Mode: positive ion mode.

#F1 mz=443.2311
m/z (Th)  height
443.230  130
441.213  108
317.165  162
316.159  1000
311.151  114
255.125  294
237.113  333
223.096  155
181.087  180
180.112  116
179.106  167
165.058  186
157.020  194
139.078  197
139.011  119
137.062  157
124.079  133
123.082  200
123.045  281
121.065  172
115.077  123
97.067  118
By mass alone: 115.077 C6H11O2+. Retention time: 314 s.

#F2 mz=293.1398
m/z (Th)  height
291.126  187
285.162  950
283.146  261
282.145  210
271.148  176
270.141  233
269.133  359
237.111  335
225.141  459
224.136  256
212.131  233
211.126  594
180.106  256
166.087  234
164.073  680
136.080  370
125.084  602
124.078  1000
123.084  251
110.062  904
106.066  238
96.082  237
By mass alone: 110.062 C6H8NO+, 96.082 C6H10N+. Retention time: 277 s.

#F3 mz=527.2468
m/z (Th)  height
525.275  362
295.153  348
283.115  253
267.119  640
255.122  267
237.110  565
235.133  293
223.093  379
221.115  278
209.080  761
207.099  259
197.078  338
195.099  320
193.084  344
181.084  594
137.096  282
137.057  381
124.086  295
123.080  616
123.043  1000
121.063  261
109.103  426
Best ion formula, uncertain: C24H40NaO11+. The call may need more than this one scan. Confidence 0.56. Retention time: 634 s.
Peaks:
- 137.096 C9H13O+
- 121.063 C6H10NaO+
- 109.103 C8H13+

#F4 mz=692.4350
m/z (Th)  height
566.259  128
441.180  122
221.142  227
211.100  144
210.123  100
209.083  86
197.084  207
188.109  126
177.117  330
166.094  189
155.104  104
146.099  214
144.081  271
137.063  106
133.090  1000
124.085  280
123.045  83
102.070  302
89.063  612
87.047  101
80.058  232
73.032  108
By mass alone: 144.081 C10H10N+. Retention time: 319 s.

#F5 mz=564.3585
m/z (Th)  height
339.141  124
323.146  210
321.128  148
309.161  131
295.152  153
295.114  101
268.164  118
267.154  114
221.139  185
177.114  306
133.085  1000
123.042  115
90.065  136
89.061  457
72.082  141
Tentatively dodecaethylene glycol, OCCOCCOCCOCCOCCOCCOCCOCCOCCOCCOCCOCCO (C24H50O13, [M+NH4]+). Likely class: Organooxygen compounds. Confidence 0.70. Retention time: 229 s.
Peaks:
- 221.139 C10H21O5+
- 177.114 C8H17O4+
- 133.085 C6H13O3+
- 89.061 C4H9O2+
Chance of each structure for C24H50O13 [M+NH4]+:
- dodecaethylene glycol, OCCOCCOCCOCCOCCOCCOCCOCCOCCOCCOCCOCCO, p=70%
- COC(COCCOCCOCCOCCOCCOCCOCCOCCOCCOCCO)OC, p=9%
- OCCOCCOCCOCCOCCOCCCCOCCOCCOCCOCCOCCOO, p=4%
- none of these, p=17%

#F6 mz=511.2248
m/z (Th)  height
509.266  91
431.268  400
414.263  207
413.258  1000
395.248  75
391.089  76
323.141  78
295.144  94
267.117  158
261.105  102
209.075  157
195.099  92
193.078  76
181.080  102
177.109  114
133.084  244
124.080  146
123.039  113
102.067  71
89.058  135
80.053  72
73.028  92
Neutral losses: SO3 to 431.268. By mass alone: 73.028 C3H5O2+. Retention time: 305 s.

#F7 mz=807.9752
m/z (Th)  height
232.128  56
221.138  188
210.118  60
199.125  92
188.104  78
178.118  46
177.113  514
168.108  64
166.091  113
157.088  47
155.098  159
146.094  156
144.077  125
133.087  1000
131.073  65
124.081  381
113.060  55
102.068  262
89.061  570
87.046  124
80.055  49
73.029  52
By mass alone: 89.061 C4H9O2+, 87.046 C4H7O2+, 73.029 C3H5O2+. Commonly read as 89.061 (polyethylene glycol unit), though other structures fit. Retention time: 326 s.

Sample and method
Sample origin: Homo sapiens
Mass spectrometer: maXis
Method: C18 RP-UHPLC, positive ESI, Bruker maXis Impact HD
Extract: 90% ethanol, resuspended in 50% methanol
Material: feces (swab extract)
Project: feeding study
